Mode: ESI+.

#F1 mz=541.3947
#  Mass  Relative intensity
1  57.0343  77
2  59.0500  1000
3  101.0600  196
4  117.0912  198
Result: Likely PPG (9), CC(O)COC(C)COC(C)COC(C)COC(C)COC(C)COC(C)COC(C)COC(C)CO (C27H56O10, [M+H]+). It comes off at 8.8 min.
Candidates for C27H56O10 [M+H]+, with the chance of each: 0.71 PPG (9), CC(O)COC(C)COC(C)COC(C)COC(C)COC(C)COC(C)COC(C)COC(C)CO | 0.29 not listed
Fragment ions: 117.0912: C6H13O2+ | 101.0600: C5H9O2+ | 59.0500: C3H7O+ | 57.0343: C3H5O+

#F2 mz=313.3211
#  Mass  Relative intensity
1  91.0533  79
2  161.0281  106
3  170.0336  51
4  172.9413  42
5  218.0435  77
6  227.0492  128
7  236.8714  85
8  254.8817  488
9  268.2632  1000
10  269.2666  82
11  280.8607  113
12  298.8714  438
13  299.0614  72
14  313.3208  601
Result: [M+H]+ of C19H40N2O; probably N-[3-(dimethylamino)propyl]tetradecanamide, CCCCCCCCCCCCCC(=O)NCCCN(C)C or a near isomer. It comes off at 8.8 min.

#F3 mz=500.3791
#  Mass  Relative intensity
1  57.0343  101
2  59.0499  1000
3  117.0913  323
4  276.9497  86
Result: Likely PPG (8), CC(O)COC(C)COC(C)COC(C)COC(C)COC(C)COC(C)COC(C)CO (C24H50O9, [M+NH4]+). It comes off at 8.9 min.
Candidates for C24H50O9 [M+NH4]+, with the chance of each: 0.71 PPG (8), CC(O)COC(C)COC(C)COC(C)COC(C)COC(C)COC(C)COC(C)CO | 0.06 CC(O)COC(C)COC(C)COC(C)COCC(C)OCC(C)OCC(C)OCC(C)O | 0.23 not listed
Fragment ions: 117.0913: C6H13O2+ | 59.0499: C3H7O+ | 57.0343: C3H5O+

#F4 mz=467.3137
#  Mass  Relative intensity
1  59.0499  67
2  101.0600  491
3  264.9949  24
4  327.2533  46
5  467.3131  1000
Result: By mass alone: 101.0600 C5H9O2+, 59.0499 C3H7O+. Formula: undetermined. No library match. It comes off at 8.9 min.

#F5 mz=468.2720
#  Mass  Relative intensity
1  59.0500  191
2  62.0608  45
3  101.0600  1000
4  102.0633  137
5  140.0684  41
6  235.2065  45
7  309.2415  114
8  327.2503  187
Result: Ion formula probably C21H43NO8P+. Class: Glycerophospholipids. It comes off at 8.9 min.
Fragment ions: 235.2065: C16H27O+ | 101.0600: C5H9O2+ | 62.0608: C2H8NO+ | 59.0500: C3H7O+

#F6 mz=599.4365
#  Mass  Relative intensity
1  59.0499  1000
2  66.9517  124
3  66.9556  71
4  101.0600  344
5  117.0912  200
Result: [M+H]+ of C30H62O11; a weak lead is CC(O)COC(C)COC(C)COC(C)COC(C)COCC(C)OCC(C)OCC(C)OCC(C)OCC(C)O or something close to it. Class: Organooxygen compounds. It comes off at 8.9 min.
Candidates for C30H62O11 [M+H]+, with the chance of each: 0.30 PPG (10), CC(O)COC(C)COC(C)COC(C)COC(C)COC(C)COC(C)COC(C)COC(C)COC(C)CO | 0.13 CC(O)COC(C)COC(C)COC(C)COC(C)COCC(C)OCC(C)OCC(C)OCC(C)OCC(C)O | 0.57 not listed
Fragment ions: 117.0912: C6H13O2+ | 101.0600: C5H9O2+ | 59.0499: C3H7O+

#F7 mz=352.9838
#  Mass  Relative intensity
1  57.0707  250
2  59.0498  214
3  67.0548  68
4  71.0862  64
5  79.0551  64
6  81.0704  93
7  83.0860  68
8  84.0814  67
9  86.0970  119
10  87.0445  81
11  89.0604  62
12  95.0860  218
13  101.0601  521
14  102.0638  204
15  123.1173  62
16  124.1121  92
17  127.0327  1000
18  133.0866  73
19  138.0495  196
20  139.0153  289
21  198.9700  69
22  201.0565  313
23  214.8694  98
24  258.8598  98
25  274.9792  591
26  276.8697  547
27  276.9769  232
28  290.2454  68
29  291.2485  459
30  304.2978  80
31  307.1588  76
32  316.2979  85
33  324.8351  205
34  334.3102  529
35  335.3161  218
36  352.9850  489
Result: By mass alone: 133.0866 C6H13O3+, 124.1121 C8H14N+, 123.1173 C9H15+, 101.0601 C5H9O2+, 95.0860 C7H11+, 89.0604 C4H9O2+, 87.0445 C4H7O2+, 86.0970 C5H12N+, 84.0814 C5H10N+, 83.0860 C6H11+, 81.0704 C6H9+, 79.0551 C6H7+, 71.0862 C5H11+, 67.0548 C5H7+, 59.0498 C3H7O+, 57.0707 C4H9+. Formula: undetermined. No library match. It comes off at 8.9 min.

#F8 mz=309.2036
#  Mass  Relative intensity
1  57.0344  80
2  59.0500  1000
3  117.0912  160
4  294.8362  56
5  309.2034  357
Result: Tentatively 2,2,4-Trimethyl-1,3-pentadienol diisobutyrate, CC(C)C(=O)OCC(C)(C)C(OC(=O)C(C)C)C(C)C (C16H30O4, [M+Na]+). It comes off at 8.9 min.
Candidates for C16H30O4 [M+Na]+, with the chance of each: 0.51 2,2,4-Trimethyl-1,3-pentadienol diisobutyrate, CC(C)C(=O)OCC(C)(C)C(OC(=O)C(C)C)C(C)C | 0.49 not listed
Fragment ions: 309.2034: precursor | 117.0912: C6H13O2+ | 59.0500: C3H7O+ | 57.0344: C3H5O+

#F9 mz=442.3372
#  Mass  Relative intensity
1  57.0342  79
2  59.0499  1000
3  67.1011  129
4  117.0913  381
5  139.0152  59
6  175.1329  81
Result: Likely PPG (7), CC(O)COC(C)COC(C)COC(C)COC(C)COC(C)COC(C)CO (C21H44O8, [M+NH4]+). Class: Organooxygen compounds. It comes off at 8.9 min.
Candidates for C21H44O8 [M+NH4]+, with the chance of each: 0.83 PPG (7), CC(O)COC(C)COC(C)COC(C)COC(C)COC(C)COC(C)CO | 0.03 CC(O)COCC(C)OCC(C)OCC(C)OCC(C)OCC(C)OCC(C)O | 0.14 not listed
Fragment ions: 175.1329: C9H19O3+ | 117.0913: C6H13O2+ | 59.0499: C3H7O+ | 57.0342: C3H5O+

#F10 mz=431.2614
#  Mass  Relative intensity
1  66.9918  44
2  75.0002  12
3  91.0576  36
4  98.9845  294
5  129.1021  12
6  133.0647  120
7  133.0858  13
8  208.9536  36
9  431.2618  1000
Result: Ion formula probably C20H40NaO8+. This ion alone may not settle the call. It comes off at 8.9 min.
Fragment ions: 431.2618: precursor | 133.0858: C6H13O3+ | 133.0647: C9H9O+

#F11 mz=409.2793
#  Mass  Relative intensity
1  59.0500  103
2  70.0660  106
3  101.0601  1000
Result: By mass alone: 101.0601 C5H9O2+, 70.0660 C4H8N+, 59.0500 C3H7O+. Formula: undetermined. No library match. It comes off at 8.9 min.

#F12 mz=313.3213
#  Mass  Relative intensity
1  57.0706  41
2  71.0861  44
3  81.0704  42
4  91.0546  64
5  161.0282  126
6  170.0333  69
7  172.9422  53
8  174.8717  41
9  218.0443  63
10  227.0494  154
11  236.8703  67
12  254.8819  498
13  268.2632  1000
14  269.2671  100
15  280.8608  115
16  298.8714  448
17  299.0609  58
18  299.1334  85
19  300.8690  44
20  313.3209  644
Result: Ion C19H41N2O+, likely [M+H]+ of C19H40N2O; structure open. It comes off at 8.9 min.

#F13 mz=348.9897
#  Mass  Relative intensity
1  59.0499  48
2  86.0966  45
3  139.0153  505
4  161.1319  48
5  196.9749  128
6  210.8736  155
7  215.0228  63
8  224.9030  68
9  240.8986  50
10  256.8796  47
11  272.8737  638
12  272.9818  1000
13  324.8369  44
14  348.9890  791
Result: [M+Na]+ of C9H18Cl3O4P; probably Tris(1-chloro-2-propyl)phosphate, CC(CCl)OP(=O)(OC(C)CCl)OC(C)CCl or a near isomer. It comes off at 8.9 min.

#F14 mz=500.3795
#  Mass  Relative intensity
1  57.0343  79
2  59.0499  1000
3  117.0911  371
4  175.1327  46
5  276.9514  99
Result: Likely PPG (8), CC(O)COC(C)COC(C)COC(C)COC(C)COC(C)COC(C)COC(C)CO (C24H50O9, [M+NH4]+). Class: Organooxygen compounds. It comes off at 8.9 min.
Candidates for C24H50O9 [M+NH4]+, with the chance of each: 0.71 PPG (8), CC(O)COC(C)COC(C)COC(C)COC(C)COC(C)COC(C)COC(C)CO | 0.06 CC(O)COC(C)COC(C)COC(C)COCC(C)OCC(C)OCC(C)OCC(C)O | 0.23 not listed
Fragment ions: 175.1327: C9H19O3+ | 117.0911: C6H13O2+ | 59.0499: C3H7O+ | 57.0343: C3H5O+

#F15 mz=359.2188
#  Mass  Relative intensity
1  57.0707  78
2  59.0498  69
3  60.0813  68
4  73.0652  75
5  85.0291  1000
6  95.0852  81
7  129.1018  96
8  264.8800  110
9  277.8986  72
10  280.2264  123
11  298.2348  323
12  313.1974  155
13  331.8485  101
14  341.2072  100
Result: Ion C20H32NaO4+, likely [M+Na]+ of C20H32O4; structure open. It comes off at 9.0 min.
Fragment ions: 95.0852: C7H11+ | 85.0291: C4H5O2+ | 73.0652: C4H9O+ | 59.0498: C3H7O+ | 57.0707: C4H9+

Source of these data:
Sample origin: Bathymodiolus azoricus
Mass spectrometer: Q Exactive
Preparation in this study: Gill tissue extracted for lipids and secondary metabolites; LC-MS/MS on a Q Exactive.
Material: gill tissue
Data set: Bathymodiolus comp
